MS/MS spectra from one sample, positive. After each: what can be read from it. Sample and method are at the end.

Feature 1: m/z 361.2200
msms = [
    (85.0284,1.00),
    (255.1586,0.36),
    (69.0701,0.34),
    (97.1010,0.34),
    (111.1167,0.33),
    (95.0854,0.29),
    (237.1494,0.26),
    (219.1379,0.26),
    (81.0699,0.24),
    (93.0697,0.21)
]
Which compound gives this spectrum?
Best ion formula, uncertain: C18H33O7+. This scan alone may not settle the call. It comes off at 4.0 min.

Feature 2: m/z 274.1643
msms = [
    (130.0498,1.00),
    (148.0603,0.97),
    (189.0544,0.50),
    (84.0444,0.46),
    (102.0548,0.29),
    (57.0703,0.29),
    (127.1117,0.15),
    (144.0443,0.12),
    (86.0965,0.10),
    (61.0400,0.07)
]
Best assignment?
Peaks explained: 148.0603 C5H10NO4+, 130.0498 C5H8NO3+, 127.1117 C8H15O+, 102.0548 C4H8NO2+, 84.0444 C4H6NO+, 57.0703 C4H9+. Likely Glu-C8:0, CCCCCCCC(=O)NC(CCC(=O)O)C(=O)O (C13H23NO5, [M+H]+). Class: Carboxylic acids and derivatives. It comes off at 4.0 min.
Candidates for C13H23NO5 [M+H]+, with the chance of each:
Glu-C8:0, CCCCCCCC(=O)NC(CCC(=O)O)C(=O)O 0.80
none of these 0.20

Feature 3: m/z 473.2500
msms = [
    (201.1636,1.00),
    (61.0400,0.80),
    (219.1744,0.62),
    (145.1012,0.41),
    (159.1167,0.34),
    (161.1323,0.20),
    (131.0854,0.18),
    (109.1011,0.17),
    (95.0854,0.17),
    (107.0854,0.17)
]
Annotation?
Small ions: 161.1323 C12H17+, 159.1167 C12H15+, 145.1012 C11H13+, 131.0854 C10H11+, 109.1011 C8H13+. Candidate ion formulas, none certain: C22H37N2O9+, score 0.15. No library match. It comes off at 4.0 min.

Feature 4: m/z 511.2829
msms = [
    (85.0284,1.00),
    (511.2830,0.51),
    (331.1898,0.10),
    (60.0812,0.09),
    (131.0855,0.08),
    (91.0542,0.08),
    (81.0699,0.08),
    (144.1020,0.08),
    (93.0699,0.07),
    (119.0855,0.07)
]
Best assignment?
Small ions: 131.0855 C10H11+, 91.0542 C7H7+, 85.0284 C4H5O2+, 81.0699 C6H9+, 60.0812 C3H10N+. Candidate ion formulas, none certain: C26H43N2O6S+, score 0.47. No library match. It comes off at 4.0 min.

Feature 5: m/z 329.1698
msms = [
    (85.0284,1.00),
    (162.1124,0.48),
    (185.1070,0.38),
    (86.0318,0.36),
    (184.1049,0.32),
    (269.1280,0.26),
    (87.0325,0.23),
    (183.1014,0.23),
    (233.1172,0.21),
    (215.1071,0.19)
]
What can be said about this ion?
Small ions: 162.1124 C7H16NO3+, 85.0284 C4H5O2+. Candidate ion formulas, none certain: C15H25N2O6+, score 0.17. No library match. It comes off at 4.0 min.

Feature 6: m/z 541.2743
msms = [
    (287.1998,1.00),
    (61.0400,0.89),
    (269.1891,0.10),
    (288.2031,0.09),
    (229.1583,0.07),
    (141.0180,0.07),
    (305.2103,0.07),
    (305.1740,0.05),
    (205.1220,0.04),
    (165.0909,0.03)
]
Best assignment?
Candidate ion formulas, none certain: C26H41N2O10+, score 0.44. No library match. It comes off at 4.0 min.

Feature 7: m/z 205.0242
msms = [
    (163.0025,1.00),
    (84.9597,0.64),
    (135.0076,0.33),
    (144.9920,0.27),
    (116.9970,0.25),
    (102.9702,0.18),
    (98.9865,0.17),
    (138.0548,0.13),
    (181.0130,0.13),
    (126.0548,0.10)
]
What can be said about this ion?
Probably not a sample metabolite as such: calcium adduct ion, CaC3H9N4O4+. It comes off at 4.0 min.

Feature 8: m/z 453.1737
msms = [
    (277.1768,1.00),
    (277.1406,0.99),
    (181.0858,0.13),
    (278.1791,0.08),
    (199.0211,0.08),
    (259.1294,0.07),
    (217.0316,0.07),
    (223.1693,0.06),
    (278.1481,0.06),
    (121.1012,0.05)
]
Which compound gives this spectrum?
Mass differences fit C6H8O6 to 277.1406. Composition C22H29O10+; not identified further. This scan alone may not settle the call. Some main peaks are unassigned, so the spectrum may be mixed. It comes off at 4.0 min.

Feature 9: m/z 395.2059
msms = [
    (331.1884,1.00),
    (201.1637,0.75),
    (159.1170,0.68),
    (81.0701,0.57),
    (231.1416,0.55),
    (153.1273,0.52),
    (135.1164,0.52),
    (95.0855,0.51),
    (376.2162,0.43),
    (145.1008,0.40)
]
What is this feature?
Main product ions: 201.1637 C15H21+, 159.1170 C12H15+, 153.1273 C10H17O+, 81.0701 C6H9+. Best ion formula, uncertain: C21H31O7+. It comes off at 4.0 min.

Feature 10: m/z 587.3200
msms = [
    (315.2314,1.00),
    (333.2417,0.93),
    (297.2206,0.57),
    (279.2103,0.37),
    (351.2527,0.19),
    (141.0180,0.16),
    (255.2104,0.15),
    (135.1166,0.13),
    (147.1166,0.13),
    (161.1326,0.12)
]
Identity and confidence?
Small ions: 161.1326 C12H17+, 147.1166 C11H15+, 135.1166 C10H15+. No formula scored well. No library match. It comes off at 4.0 min.

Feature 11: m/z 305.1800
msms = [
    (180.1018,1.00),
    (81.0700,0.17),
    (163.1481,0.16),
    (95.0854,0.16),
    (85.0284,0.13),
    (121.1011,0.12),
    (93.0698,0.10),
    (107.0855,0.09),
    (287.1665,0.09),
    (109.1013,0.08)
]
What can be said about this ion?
Small ions: 109.1013 C8H13+, 95.0854 C7H11+, 93.0698 C7H9+, 85.0284 C4H5O2+, 81.0700 C6H9+. No formula scored well. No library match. It comes off at 4.0 min.

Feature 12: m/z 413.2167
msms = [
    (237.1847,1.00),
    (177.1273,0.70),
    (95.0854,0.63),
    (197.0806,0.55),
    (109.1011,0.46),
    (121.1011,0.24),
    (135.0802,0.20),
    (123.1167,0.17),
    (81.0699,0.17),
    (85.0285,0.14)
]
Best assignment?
Mass differences fit C6H8O6 to 237.1847. Likely formula C21H32O8 ([M+H]+, ion C21H33O8+). It comes off at 4.0 min.

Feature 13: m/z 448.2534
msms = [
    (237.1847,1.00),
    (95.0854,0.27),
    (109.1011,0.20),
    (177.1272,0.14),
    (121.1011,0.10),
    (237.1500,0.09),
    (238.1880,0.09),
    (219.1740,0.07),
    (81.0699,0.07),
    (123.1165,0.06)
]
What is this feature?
Fragments: 237.1847 C15H25O2+, 219.1740 C15H23O+, 177.1272 C12H17O+, 121.1011 C9H13+, 109.1011 C8H13+, 95.0854 C7H11+. Likely formula C21H34O9 ([M+NH4]+, ion C21H38NO9+). It comes off at 4.0 min.

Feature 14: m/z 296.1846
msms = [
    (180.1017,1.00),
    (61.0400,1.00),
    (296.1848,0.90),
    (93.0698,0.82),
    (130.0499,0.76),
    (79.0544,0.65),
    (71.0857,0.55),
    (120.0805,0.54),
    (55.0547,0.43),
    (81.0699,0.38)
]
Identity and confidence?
Best ion formula, uncertain: C16H26NO4+. This scan alone may not settle the call. It comes off at 4.0 min.

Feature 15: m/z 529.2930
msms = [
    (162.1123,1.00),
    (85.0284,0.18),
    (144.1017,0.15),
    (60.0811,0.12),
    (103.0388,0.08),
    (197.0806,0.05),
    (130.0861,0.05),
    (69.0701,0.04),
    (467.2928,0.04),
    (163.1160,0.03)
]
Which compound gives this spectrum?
Small ions: 162.1123 C7H16NO3+, 144.1017 C7H14NO2+, 103.0388 C4H7O3+, 85.0284 C4H5O2+, 60.0811 C3H10N+. Candidate ion formulas, none certain: C26H45N2O7S+, score 0.41. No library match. It comes off at 4.0 min.

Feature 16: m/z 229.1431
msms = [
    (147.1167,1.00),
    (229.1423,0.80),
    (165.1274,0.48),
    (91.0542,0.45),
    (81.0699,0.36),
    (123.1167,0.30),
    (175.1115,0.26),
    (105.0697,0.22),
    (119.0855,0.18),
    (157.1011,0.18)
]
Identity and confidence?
Mass differences fit 3 H2O to 175.1115, CH2O2 + H2O to 165.1274. Small ions: 165.1274 C11H17O+, 123.1167 C9H15+, 81.0699 C6H9+. No formula scored well. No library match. It comes off at 4.0 min.

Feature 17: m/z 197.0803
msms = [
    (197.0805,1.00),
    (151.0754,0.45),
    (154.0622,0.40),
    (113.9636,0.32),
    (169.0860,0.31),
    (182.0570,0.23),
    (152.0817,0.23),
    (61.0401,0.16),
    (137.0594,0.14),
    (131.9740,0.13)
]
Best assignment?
Mass differences fit CO to 169.0860, CH2O2 to 151.0754, C2H4O2 to 137.0594. Main product ions: 169.0860 C9H13O3+, 151.0754 C9H11O2+, 137.0594 C8H9O2+. [M+H]+ of C10H12O4; best candidate, uncertain: Cantharidin, CC12C(=O)OC(=O)C1(C)C1CCC2O1. It comes off at 4.0 min.
Candidates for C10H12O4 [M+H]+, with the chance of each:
Cantharidin, CC12C(=O)OC(=O)C1(C)C1CCC2O1 0.58
5-methyl-4-(2-methyl-5-oxooxolan-3-yl)-3H-furan-2-one, CC1=C(C2CC(=O)OC2C)CC(=O)O1 0.10
3,8a-dimethyl-7,8-dihydro-4aH-pyrano[4,3-b]pyran-2,5-dione, CC1=CC2C(=O)OCCC2(C)OC1=O 0.04
none of these 0.28

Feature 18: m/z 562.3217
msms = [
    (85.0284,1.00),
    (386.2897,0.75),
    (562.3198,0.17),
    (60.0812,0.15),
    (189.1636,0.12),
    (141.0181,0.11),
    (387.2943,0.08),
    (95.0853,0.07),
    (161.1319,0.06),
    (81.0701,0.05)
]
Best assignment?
Mass differences fit C6H8O6 to 386.2897. Peaks explained: 386.2897 C21H40NO5+, 85.0284 C4H5O2+, 60.0812 C3H10N+. Likely formula C27H47NO11 ([M+H]+, ion C27H48NO11+). It comes off at 4.1 min.

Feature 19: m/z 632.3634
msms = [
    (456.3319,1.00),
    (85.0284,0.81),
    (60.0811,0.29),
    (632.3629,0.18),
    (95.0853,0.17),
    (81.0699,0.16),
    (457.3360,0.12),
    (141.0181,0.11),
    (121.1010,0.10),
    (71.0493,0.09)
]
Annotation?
Mass differences fit C6H8O6 to 456.3319. Small ions: 121.1010 C9H13+, 95.0853 C7H11+, 85.0284 C4H5O2+, 81.0699 C6H9+, 60.0811 C3H10N+. Candidate ion formulas, none certain: C31H54NO12+, score 0.59. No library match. It comes off at 4.1 min.

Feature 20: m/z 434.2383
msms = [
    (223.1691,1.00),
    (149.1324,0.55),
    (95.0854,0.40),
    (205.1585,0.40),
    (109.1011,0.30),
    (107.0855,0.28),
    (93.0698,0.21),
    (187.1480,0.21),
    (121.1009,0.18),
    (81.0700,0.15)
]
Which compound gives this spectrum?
Fragments: 223.1691 C14H23O2+, 205.1585 C14H21O+, 149.1324 C11H17+, 109.1011 C8H13+, 107.0855 C8H11+, 95.0854 C7H11+. Likely formula C20H32O9 ([M+NH4]+, ion C20H36NO9+). It comes off at 4.1 min.

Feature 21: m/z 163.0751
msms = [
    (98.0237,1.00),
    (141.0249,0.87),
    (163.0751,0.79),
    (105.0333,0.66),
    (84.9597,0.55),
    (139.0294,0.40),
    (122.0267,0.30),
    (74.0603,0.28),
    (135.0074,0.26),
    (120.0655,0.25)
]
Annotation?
No formula scored well. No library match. It comes off at 4.1 min.

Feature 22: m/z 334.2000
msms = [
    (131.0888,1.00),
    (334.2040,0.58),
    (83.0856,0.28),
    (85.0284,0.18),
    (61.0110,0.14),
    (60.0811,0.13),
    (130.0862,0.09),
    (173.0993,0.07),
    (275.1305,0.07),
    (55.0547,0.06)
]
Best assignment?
Small ions: 130.0862 C6H12NO2+, 85.0284 C4H5O2+, 83.0856 C6H11+, 60.0811 C3H10N+, 55.0547 C4H7+. No formula scored well. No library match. It comes off at 4.1 min.

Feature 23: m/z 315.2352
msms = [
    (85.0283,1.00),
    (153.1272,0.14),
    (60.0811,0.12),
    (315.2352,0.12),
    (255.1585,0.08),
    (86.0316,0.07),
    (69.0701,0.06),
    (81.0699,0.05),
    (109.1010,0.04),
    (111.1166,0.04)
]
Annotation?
Composition C17H32NO4+; not identified further. Class: Fatty Acyls. The selected precursor is its M+1 isotope peak. It comes off at 4.1 min.

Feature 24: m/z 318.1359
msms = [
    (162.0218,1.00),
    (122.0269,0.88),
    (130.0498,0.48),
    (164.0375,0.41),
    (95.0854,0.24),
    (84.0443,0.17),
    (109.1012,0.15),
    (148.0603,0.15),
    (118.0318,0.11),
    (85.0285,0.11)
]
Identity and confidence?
Best ion formula, uncertain: C14H24NO5S+. It comes off at 4.1 min.

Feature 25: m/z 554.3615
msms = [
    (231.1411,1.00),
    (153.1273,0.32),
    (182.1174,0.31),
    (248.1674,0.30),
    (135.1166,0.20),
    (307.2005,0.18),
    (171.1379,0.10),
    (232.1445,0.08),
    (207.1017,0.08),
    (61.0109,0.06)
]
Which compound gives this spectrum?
Small ions: 171.1379 C10H19O2+, 153.1273 C10H17O+, 135.1166 C10H15+. No formula scored well. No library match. It comes off at 4.1 min.

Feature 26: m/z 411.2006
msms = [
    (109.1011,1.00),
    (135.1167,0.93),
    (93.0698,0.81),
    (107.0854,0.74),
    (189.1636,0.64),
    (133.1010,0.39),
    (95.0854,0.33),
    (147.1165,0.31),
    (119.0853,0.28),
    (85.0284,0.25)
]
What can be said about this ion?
Peaks explained: 189.1636 C14H21+, 135.1167 C10H15+, 133.1010 C10H13+, 109.1011 C8H13+, 107.0854 C8H11+, 93.0698 C7H9+. Best ion formula, uncertain: C21H31O8+. It comes off at 4.1 min.

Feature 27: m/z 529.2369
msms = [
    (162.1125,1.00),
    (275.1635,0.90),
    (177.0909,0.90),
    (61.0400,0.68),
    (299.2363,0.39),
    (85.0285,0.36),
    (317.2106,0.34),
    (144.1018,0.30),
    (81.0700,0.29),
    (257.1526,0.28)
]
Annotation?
Small ions: 162.1125 C7H16NO3+, 144.1018 C7H14NO2+, 85.0285 C4H5O2+, 81.0700 C6H9+. No formula scored well. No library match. It comes off at 4.1 min.

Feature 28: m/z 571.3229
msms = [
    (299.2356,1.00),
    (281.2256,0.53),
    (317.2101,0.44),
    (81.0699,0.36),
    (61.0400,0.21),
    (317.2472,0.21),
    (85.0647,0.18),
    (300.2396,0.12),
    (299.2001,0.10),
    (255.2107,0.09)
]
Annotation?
Small ions: 85.0647 C5H9O+, 81.0699 C6H9+. Candidate ion formulas, none certain: C28H47N2O10+, score 0.15. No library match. It comes off at 4.1 min.

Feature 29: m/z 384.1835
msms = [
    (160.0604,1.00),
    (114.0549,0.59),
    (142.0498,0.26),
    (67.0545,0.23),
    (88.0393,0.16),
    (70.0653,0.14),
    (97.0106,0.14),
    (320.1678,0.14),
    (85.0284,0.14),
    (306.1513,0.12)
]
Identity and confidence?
Mass differences fit CH2O2 + H2O to 320.1678. Candidate ion formulas, none certain: C19H30NO5S+, score 0.89. If right, neutral C19H29NO5S, [M+H]+. Under C19H30NO5S+: fragments: 160.0604 C6H10NO4+, 142.0498 C6H8NO3+, 114.0549 C5H8NO2+, 88.0393 C3H6NO2+, 70.0653 C4H8N+, 67.0545 C5H7+. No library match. It comes off at 4.2 min.

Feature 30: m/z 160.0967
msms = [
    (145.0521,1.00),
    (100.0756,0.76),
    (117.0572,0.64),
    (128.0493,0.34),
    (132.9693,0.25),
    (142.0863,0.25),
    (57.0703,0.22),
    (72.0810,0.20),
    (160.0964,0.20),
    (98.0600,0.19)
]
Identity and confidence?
Mass differences fit H2O to 142.0863, C2H4O2 to 100.0756. Composition C7H14NO3+; not identified further. It comes off at 4.2 min.

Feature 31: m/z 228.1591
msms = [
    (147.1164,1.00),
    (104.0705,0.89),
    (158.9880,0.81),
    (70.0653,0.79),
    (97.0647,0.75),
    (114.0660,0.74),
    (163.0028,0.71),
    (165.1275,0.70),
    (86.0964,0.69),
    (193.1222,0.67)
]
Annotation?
Mass differences fit H2O + NH3 to 193.1222. Likely formula C12H21NO3 ([M+H]+, ion C12H22NO3+). Class: Carboxylic acids and derivatives. It comes off at 4.2 min.

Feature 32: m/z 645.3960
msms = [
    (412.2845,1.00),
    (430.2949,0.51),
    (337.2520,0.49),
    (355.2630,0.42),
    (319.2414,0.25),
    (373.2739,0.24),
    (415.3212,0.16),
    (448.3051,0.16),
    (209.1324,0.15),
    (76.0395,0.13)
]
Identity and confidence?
Main product ions: 337.2520 C24H33O+, 319.2414 C24H31+. Likely formula C32H53NO11 ([M+NH4]+, ion C32H57N2O11+). It comes off at 4.2 min.

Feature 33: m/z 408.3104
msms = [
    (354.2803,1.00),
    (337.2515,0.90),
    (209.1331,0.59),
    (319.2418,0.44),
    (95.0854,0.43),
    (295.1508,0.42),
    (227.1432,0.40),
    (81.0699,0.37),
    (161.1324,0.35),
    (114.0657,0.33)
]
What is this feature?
Mass differences fit 3 H2O to 354.2803. Peaks explained: 354.2803 C24H36NO+, 337.2515 C24H33O+. Likely formula C24H41NO4 ([M+H]+, ion C24H42NO4+). Class: Steroids and steroid derivatives. It comes off at 4.2 min.
Candidates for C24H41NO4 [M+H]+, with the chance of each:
CC(CCC(N)=O)C1CCC2C3C(O)CC4CC(O)CCC4(C)C3CC(O)C12C 0.13
none of these 0.87

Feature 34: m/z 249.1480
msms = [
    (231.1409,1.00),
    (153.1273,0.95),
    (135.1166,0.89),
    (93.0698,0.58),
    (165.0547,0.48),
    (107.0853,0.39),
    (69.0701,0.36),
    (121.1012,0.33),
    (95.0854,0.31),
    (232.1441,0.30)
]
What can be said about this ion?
Assigned ions: 165.0547 C9H9O3+, 153.1273 C10H17O+, 135.1166 C10H15+, 93.0698 C7H9+. Likely formula C15H20O3 ([M+H]+, ion C15H21O3+). It comes off at 4.2 min.

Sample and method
Sample origin: Homo sapiens
MS platform: Q Exactive
Preparation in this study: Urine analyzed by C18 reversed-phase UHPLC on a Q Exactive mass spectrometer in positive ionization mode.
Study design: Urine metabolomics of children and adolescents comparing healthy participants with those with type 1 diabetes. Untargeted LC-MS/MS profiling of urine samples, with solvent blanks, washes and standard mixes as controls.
Clinical group: healthy
Method: C18 RP-UHPLC positive mode, Q Exactive
Material: urine
Dataset: SEED Grants - - Urine
Accession: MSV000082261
